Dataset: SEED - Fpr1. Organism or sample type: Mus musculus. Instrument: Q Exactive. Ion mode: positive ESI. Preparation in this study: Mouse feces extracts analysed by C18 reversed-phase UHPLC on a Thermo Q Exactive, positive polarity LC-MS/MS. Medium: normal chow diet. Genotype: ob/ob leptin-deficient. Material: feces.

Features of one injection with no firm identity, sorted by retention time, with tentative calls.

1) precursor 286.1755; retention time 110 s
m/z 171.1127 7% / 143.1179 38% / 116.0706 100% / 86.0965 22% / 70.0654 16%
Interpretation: Tentatively Ala-Val-Pro, CC(N)C(=O)NC(C(=O)N1CCCC1C(=O)O)C(C)C or a related isomer (C13H23N3O4, [M+H]+). Likely class: Carboxylic acids and derivatives.
Peak assignments: 171.1127: C8H15N2O2+; 143.1179: C7H15N2O+; 116.0706: C5H10NO2+; 86.0965: C5H12N+; 70.0654: C4H8N+
Possible structures for C13H23N3O4 [M+H]+ (probability): Ala-Val-Pro, CC(N)C(=O)NC(C(=O)N1CCCC1C(=O)O)C(C)C, p=0.51; Val-Ala-Pro, CC(NC(=O)C(N)C(C)C)C(=O)N1CCCC1C(=O)O, p=0.04; CC(C)CC(N)C(=O)NCC(=O)N1CCCC1C(=O)O, p=0.04; not listed, p=0.41

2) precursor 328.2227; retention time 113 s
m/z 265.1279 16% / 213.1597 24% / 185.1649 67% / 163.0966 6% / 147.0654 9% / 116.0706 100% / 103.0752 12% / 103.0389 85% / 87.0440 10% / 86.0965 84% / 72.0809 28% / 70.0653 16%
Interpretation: Tentatively Ile-Val-Pro, CCC(C)C(N)C(=O)NC(C(=O)N1CCCC1C(=O)O)C(C)C or a related isomer (C16H29N3O4, [M+H]+).
Peak assignments: 213.1597: C11H21N2O2+; 185.1649: C10H21N2O+; 163.0966: C7H15O4+; 147.0654: C6H11O4+; 116.0706: C5H10NO2+; 103.0752: C5H11O2+; 103.0389: C4H7O3+; 87.0440: C4H7O2+; 86.0965: C5H12N+; 72.0809: C4H10N+; 70.0653: C4H8N+

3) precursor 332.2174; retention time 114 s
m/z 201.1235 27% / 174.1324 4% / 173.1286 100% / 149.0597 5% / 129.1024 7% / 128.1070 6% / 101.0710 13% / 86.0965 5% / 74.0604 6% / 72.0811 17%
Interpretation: Ion C15H30N3O5+, likely [M+H]+ of C15H29N3O5; structure open. Likely class: Carboxylic acids and derivatives.
Peak assignments: 201.1235: C9H17N2O3+; 173.1286: C8H17N2O2+; 149.0597: C9H9O2+; 129.1024: C6H13N2O+; 128.1070: C7H14NO+; 101.0710: C4H9N2O+; 86.0965: C5H12N+; 74.0604: C3H8NO+; 72.0811: C4H10N+
Possible structures for C15H29N3O5 [M+H]+ (probability): Thr-Val-Leu, CC(C)CC(NC(=O)C(NC(=O)C(N)C(C)O)C(C)C)C(=O)O, p=0.21; Thr-Val-Ile, CCC(C)C(NC(=O)C(NC(=O)C(N)C(C)O)C(C)C)C(=O)O, p=0.09; not listed, p=0.70

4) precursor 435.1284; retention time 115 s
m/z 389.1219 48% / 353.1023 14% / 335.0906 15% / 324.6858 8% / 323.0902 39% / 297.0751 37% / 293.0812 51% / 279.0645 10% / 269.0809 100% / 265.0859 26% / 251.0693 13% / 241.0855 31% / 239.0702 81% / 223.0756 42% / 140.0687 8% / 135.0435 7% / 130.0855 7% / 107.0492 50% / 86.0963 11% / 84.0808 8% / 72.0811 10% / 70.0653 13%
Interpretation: Small ions: 107.0492 C7H7O+, 86.0963 C5H12N+, 84.0808 C5H10N+, 72.0811 C4H10N+, 70.0653 C4H8N+.

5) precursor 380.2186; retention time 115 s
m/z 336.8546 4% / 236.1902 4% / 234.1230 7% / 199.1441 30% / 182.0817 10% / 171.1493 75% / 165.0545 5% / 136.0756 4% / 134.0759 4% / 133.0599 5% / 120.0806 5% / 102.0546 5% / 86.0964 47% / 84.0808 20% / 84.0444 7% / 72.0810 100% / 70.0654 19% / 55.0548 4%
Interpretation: Tentatively Val-Val-Tyr, CC(C)C(N)C(=O)NC(C(=O)NC(Cc1ccc(O)cc1)C(=O)O)C(C)C or a related isomer (C19H29N3O5, [M+H]+). Likely class: Polypeptides.
Peak assignments: 234.1230: C12H16N3O2+; 199.1441: C10H19N2O2+; 182.0817: C9H12NO3+; 171.1493: C9H19N2O+; 165.0545: C9H9O3+; 136.0756: C8H10NO+; 133.0599: C4H9N2O3+; 120.0806: C8H10N+; 102.0546: C4H8NO2+; 86.0964: C5H12N+; 84.0808: C5H10N+; 84.0444: C4H6NO+; 72.0810: C4H10N+; 70.0654: C4H8N+; 55.0548: C4H7+
Possible structures for C19H29N3O5 [M+H]+ (probability): Val-Val-Tyr, CC(C)C(N)C(=O)NC(C(=O)NC(Cc1ccc(O)cc1)C(=O)O)C(C)C, p=0.70; not listed, p=0.30

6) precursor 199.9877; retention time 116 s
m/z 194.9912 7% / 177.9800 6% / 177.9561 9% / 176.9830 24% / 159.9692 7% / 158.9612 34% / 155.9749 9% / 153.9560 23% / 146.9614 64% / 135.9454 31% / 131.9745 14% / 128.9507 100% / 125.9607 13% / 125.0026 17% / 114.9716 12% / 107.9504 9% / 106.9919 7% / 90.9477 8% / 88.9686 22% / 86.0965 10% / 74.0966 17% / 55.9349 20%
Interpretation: Reads as inorganic or metal-containing ion.

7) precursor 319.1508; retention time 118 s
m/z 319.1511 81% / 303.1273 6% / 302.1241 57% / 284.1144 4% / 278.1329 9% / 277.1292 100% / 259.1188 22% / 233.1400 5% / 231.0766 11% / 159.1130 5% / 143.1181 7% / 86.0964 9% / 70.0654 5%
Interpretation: Ion formula probably C14H19N6O3+.
Peak assignments: 319.1511: C14H19N6O3+ (precursor); 302.1241: C14H16N5O3+; 284.1144: C14H14N5O2+; 277.1292: C13H17N4O3+; 259.1188: C13H15N4O2+; 233.1400: C12H17N4O+; 231.0766: C12H11N2O3+; 159.1130: C7H15N2O2+; 143.1181: C7H15N2O+; 86.0964: C5H12N+; 70.0654: C4H8N+

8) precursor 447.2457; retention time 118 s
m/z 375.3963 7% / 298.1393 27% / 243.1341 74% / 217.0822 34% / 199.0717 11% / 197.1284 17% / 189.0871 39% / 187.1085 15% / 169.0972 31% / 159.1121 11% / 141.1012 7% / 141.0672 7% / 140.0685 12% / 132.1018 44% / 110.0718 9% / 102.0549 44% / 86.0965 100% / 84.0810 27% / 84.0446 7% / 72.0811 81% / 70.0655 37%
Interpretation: Ion C19H35N4O8+, likely [M+H]+ of C19H34N4O8; structure open.
Peak assignments: 298.1393: C13H20N3O5+; 243.1341: C11H19N2O4+; 217.0822: C8H13N2O5+; 199.0717: C8H11N2O4+; 197.1284: C10H17N2O2+; 189.0871: C7H13N2O4+; 187.1085: C8H15N2O3+; 169.0972: C8H13N2O2+; 159.1121: C7H15N2O2+; 140.0685: C5H8N4O+•; 132.1018: C6H14NO2+; 110.0718: C5H8N3+; 102.0549: C4H8NO2+; 86.0965: C5H12N+; 84.0810: C5H10N+; 84.0446: C4H6NO+; 72.0811: C4H10N+; 70.0655: C4H8N+

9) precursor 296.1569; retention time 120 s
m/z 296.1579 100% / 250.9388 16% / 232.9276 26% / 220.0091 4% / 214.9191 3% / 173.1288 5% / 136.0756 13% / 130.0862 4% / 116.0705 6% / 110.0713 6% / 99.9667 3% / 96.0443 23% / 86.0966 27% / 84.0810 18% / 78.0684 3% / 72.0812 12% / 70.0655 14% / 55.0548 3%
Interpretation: Ion C12H23N3NaO4+, likely [M+Na]+ of C12H23N3O4; structure open. Another ion of the same compound would help confirm this.
Peak assignments: 296.1579: C12H23N3NaO4+ (precursor); 173.1288: C8H17N2O2+; 136.0756: C8H10NO+; 130.0862: C6H12NO2+; 116.0705: C5H10NO2+; 110.0713: C5H8N3+; 96.0443: C5H6NO+; 86.0966: C5H12N+; 84.0810: C5H10N+; 72.0812: C4H10N+; 70.0655: C4H8N+; 55.0548: C4H7+

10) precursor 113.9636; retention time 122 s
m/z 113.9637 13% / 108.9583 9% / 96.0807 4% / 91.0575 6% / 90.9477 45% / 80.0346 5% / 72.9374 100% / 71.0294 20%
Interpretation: Reads as iron adduct ion (FeC2H4NO+).

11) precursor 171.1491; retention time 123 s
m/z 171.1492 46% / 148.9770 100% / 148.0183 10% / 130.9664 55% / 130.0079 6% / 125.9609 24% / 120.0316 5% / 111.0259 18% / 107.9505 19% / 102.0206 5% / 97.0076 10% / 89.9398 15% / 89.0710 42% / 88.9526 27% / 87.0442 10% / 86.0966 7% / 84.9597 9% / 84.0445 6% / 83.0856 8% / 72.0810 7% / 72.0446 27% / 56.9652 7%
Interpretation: Ion formula probably C9H19N2O+. Much of the strong signal is not assigned to this ion.

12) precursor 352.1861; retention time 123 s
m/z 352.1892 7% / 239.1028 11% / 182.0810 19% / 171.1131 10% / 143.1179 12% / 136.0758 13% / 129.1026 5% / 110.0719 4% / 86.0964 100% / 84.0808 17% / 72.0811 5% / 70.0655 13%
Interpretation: Tentatively Gly-Ile-Tyr, CCC(C)C(NC(=O)CN)C(=O)NC(Cc1ccc(O)cc1)C(=O)O or a related isomer (C17H25N3O5, [M+H]+).
Peak assignments: 352.1892: C17H26N3O5+ (precursor); 239.1028: C11H15N2O4+; 182.0810: C9H12NO3+; 171.1131: C8H15N2O2+; 143.1179: C7H15N2O+; 136.0758: C8H10NO+; 129.1026: C6H13N2O+; 110.0719: C5H8N3+; 86.0964: C5H12N+; 84.0808: C5H10N+; 72.0811: C4H10N+; 70.0655: C4H8N+
Possible structures for C17H25N3O5 [M+H]+ (probability): Gly-Leu-Tyr, CC(C)CC(NC(=O)CN)C(=O)NC(Cc1ccc(O)cc1)C(=O)O, p=0.07; Gly-Ile-Tyr, CCC(C)C(NC(=O)CN)C(=O)NC(Cc1ccc(O)cc1)C(=O)O, p=0.06; Ile-Gly-Tyr, CCC(C)C(N)C(=O)NCC(=O)NC(Cc1ccc(O)cc1)C(=O)O, p=0.06; Leu-Gly-Tyr, CC(C)CC(N)C(=O)NCC(=O)NC(Cc1ccc(O)cc1)C(=O)O, p=0.05; not listed, p=0.76

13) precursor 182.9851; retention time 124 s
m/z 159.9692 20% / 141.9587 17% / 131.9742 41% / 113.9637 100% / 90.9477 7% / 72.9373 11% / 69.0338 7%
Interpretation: Reads as inorganic or metal-containing ion.

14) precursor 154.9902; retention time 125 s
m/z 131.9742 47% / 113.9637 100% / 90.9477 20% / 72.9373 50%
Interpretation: Reads as inorganic or metal-containing ion.

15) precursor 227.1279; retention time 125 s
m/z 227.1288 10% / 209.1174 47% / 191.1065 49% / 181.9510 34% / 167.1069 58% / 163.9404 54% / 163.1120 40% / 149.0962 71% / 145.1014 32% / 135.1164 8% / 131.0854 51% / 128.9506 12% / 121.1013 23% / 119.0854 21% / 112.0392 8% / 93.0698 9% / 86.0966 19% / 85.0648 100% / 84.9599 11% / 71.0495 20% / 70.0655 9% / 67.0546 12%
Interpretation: Neutral losses: H2O to 209.1174, 2 H2O to 191.1065, C2H4O2 to 167.1069, CH2O2 + H2O to 163.1120. Small ions: 163.1120 C11H15O+, 149.0962 C10H13O+, 135.1164 C10H15+, 121.1013 C9H13+, 119.0854 C9H11+, 93.0698 C7H9+, 86.0966 C5H12N+, 85.0648 C5H9O+, 71.0495 C4H7O+, 70.0655 C4H8N+, 67.0546 C5H7+. Often a marker: 86.0966 (leucine or isoleucine immonium); isomers are possible.

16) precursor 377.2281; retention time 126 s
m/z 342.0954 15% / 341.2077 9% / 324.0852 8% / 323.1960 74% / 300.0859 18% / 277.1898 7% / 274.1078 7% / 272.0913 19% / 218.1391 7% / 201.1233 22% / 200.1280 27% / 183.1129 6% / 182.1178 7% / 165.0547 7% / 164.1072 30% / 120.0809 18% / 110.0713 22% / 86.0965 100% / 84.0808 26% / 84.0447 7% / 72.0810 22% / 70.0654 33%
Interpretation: Ion C17H33N2O7+, likely [M+H]+ of C17H32N2O7; structure open. This scan alone may not settle the call.
Peak assignments: 341.2077: C17H29N2O5+; 323.1960: C17H27N2O4+; 277.1898: C16H25N2O2+; 218.1391: C10H20NO4+; 201.1233: C9H17N2O3+; 200.1280: C10H18NO3+; 183.1129: C9H15N2O2+; 182.1178: C10H16NO2+; 165.0547: C9H9O3+; 164.1072: C10H14NO+; 120.0809: C8H10N+; 86.0965: C5H12N+; 84.0808: C5H10N+; 84.0447: C4H6NO+; 72.0810: C4H10N+; 70.0654: C4H8N+

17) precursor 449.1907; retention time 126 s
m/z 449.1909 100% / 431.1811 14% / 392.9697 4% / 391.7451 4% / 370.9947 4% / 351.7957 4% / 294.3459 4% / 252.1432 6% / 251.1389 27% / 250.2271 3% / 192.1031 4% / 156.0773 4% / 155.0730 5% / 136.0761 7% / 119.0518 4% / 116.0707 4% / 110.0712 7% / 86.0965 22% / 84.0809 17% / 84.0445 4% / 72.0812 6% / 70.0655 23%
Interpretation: Neutral losses: H2O to 431.1811. Small ions: 136.0761 C8H10NO+, 116.0707 C5H10NO2+, 110.0712 C5H8N3+, 86.0965 C5H12N+, 84.0809 C5H10N+, 84.0445 C4H6NO+, 72.0812 C4H10N+, 70.0655 C4H8N+. Often a marker: 136.0761 (tyrosine immonium), 110.0712 (histidine immonium), 86.0965 (leucine or isoleucine immonium); isomers are possible. Candidate ion formulas, none certain: C16H30N6O7P+, score 0.09.

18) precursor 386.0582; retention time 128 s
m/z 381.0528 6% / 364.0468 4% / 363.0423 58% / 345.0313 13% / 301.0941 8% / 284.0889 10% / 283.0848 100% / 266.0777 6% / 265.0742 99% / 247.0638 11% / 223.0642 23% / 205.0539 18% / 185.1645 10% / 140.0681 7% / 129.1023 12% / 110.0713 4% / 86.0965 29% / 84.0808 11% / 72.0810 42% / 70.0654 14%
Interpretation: Small ions: 129.1023 C6H13N2O+, 86.0965 C5H12N+, 84.0808 C5H10N+, 72.0810 C4H10N+, 70.0654 C4H8N+. Often a marker: 86.0965 (leucine or isoleucine immonium); isomers are possible.

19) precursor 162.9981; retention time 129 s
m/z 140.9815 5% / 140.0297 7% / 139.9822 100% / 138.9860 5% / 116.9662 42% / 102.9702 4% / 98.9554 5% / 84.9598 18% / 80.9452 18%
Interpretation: Reads as inorganic or metal-containing ion.

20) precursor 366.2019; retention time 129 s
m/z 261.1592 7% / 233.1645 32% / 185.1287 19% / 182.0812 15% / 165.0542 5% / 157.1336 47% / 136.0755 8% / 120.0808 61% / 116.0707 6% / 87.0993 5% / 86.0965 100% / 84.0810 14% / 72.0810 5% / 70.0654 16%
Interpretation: Tentatively Phe-Leu-Ser, CC(C)CC(NC(=O)C(N)Cc1ccccc1)C(=O)NC(CO)C(=O)O or a related isomer (C18H27N3O5, [M+H]+). Likely class: Polypeptides.
Peak assignments: 261.1592: C15H21N2O2+; 233.1645: C14H21N2O+; 185.1287: C9H17N2O2+; 182.0812: C9H12NO3+; 165.0542: C9H9O3+; 157.1336: C8H17N2O+; 136.0755: C8H10NO+; 120.0808: C8H10N+; 116.0707: C5H10NO2+; 86.0965: C5H12N+; 84.0810: C5H10N+; 72.0810: C4H10N+; 70.0654: C4H8N+
Possible structures for C18H27N3O5 [M+H]+ (probability): Phe-Ile-Ser, CCC(C)C(NC(=O)C(N)Cc1ccccc1)C(=O)NC(CO)C(=O)O, p=0.17; Phe-Leu-Ser, CC(C)CC(NC(=O)C(N)Cc1ccccc1)C(=O)NC(CO)C(=O)O, p=0.17; Leu-Phe-Ser, CC(C)CC(N)C(=O)NC(Cc1ccccc1)C(=O)NC(CO)C(=O)O, p=0.03; not listed, p=0.63

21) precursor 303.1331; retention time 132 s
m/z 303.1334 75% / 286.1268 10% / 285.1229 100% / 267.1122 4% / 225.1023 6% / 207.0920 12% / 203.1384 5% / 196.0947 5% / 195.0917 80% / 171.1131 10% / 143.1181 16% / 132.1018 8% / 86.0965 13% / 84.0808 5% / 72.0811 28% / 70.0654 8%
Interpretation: Tentatively Aspergillspin B, OCC(O)C(O)CC(O)c1nccc2c1[nH]c1ccccc12 (C16H18N2O4, [M+H]+).
Peak assignments: 303.1334: C16H19N2O4+ (precursor); 285.1229: C16H17N2O3+; 267.1122: C16H15N2O2+; 225.1023: C14H13N2O+; 207.0920: C14H11N2+; 195.0917: C13H11N2+; 171.1131: C8H15N2O2+; 132.1018: C6H14NO2+; 86.0965: C5H12N+; 84.0808: C5H10N+; 72.0811: C4H10N+; 70.0654: C4H8N+
Possible structures for C16H18N2O4 [M+H]+ (probability): Aspergillspin B, OCC(O)C(O)CC(O)c1nccc2c1[nH]c1ccccc12, p=0.66; not listed, p=0.34

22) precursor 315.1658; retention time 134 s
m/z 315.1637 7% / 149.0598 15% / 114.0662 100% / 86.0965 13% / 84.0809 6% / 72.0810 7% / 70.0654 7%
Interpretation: Ion C13H23N4O5+, likely [M+H]+ of C13H22N4O5; structure open.
Peak assignments: 315.1637: C13H23N4O5+ (precursor); 149.0598: C9H9O2+; 114.0662: C4H8N3O+; 86.0965: C5H12N+; 84.0809: C5H10N+; 72.0810: C4H10N+; 70.0654: C4H8N+
